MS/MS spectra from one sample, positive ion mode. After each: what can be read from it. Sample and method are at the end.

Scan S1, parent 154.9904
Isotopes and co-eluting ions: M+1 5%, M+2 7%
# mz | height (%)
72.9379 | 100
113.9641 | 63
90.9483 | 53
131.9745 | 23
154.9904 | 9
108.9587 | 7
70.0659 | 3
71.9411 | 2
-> Likely inorganic or metal-containing ion. (p = 0.80). Eluted at 626 s. Energy setting: 55.

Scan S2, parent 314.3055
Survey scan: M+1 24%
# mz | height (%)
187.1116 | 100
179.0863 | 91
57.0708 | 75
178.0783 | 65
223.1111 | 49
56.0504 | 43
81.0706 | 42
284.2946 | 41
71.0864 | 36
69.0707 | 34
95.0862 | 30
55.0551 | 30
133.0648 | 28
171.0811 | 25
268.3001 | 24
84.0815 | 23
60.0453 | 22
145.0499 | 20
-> Ion formula probably C19H40NO2+. This scan alone may not settle the call. Eluted at 627 s. Energy setting: 55.

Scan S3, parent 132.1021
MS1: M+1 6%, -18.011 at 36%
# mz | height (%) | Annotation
86.0971 | 100 | C5H12N+ loss of CH2O2
69.0707 | 8 | C5H9+ loss of CH5NO2
117.0577 | 4 | 
104.9083 | 3 | 
89.9837 | 3 | 
70.0300 | 2 | 
53.9548 | 2 | 
-> [M+H]+ of C6H13NO2; a weak lead is Isoleucine, CCC(C)C(N)C(=O)O or something close to it. Likely class: Carboxylic acids and derivatives. (p = 0.53). Eluted at 628 s. Energy setting: 55.
Structure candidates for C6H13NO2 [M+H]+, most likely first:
  Isoleucine, CCC(C)C(N)C(=O)O (0.53)
  Leucine, CC(C)CC(N)C(=O)O (0.09)
  Norleucine, CCCCC(N)C(=O)O (0.03)
  other (0.35)

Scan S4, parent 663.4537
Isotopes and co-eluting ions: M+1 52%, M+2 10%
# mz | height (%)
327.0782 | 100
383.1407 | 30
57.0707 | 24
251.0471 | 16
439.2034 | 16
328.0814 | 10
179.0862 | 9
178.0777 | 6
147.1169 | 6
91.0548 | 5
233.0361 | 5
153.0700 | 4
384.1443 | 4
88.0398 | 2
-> Likely formula C42H63O4P ([M+H]+, ion C42H64O4P+). Eluted at 629 s. Energy setting: 55.

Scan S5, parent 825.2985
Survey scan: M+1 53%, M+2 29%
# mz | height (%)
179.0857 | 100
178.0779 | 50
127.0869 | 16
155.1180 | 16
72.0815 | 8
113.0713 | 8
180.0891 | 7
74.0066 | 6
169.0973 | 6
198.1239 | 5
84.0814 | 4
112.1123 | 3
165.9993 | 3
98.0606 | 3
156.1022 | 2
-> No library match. Formula: undetermined. By mass alone: 127.0869 C6H11N2O+, 113.0713 C5H9N2O+, 72.0815 C4H10N+. Eluted at 630 s. Energy setting: 55.

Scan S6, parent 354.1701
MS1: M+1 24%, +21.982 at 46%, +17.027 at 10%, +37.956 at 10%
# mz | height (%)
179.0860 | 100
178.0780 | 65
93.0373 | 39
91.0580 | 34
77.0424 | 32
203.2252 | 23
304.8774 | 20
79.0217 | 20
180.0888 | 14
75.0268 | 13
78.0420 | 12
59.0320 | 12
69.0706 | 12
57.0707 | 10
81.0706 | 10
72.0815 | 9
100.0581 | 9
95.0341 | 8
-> Ion formula C21H24NO4+; adduct and structure open. Some main peaks are unassigned, so the spectrum may be mixed. Eluted at 630 s. Energy setting: 55.

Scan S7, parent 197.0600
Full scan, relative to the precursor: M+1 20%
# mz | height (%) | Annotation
153.0702 | 100 | C12H9+ loss of CO2
197.0600 | 88 | C13H9O2+ precursor
152.0623 | 69 | C12H8+•
178.0780 | 57 | 
179.0863 | 40 | 
56.9656 | 33 | 
142.0653 | 24 | 
141.0700 | 20 | C11H9+ loss of C2O2
115.0547 | 18 | C9H7+ loss of C4H2O2
181.0890 | 14 | 
169.0653 | 12 | C12H9O+ loss of CO
154.0736 | 10 | 
168.0891 | 10 | 
91.0579 | 7 | 
180.0892 | 7 | 
95.0861 | 5 | 
70.0659 | 4 | 
81.0706 | 4 | 
-> [M+H]+ of C13H8O2; best candidate, uncertain: 6H-benzo[c]chromen-6-one, O=c1oc2ccccc2c2ccccc12. (p = 0.52). Eluted at 631 s. Energy setting: 55.
Structure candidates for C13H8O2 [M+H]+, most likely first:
  6H-benzo[c]chromen-6-one, O=c1oc2ccccc2c2ccccc12 (0.52)
  other (0.48)

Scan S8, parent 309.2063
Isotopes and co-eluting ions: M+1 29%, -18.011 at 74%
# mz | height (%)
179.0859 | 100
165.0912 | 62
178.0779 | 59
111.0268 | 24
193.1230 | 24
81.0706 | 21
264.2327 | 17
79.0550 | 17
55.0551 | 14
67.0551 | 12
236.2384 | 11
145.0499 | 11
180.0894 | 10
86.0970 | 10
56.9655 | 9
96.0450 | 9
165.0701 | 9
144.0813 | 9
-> Ion formula probably C18H29O4+. This ion alone may not settle the call. Some main peaks are unassigned, so the spectrum may be mixed. Eluted at 632 s. Energy setting: 55.

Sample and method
Organism: Bacteroides fragilis
Mass spectrometer: Thermo Q-Exactive HF
Time: 24 h
Treatment: 13C-labelled inulin tracer
Method: Fmoc-derivatization-LC-HRMS
Strain: ATCC 25285
Material: microbial cells
Run details: sample source: Bacteroides fragilis cells
Project: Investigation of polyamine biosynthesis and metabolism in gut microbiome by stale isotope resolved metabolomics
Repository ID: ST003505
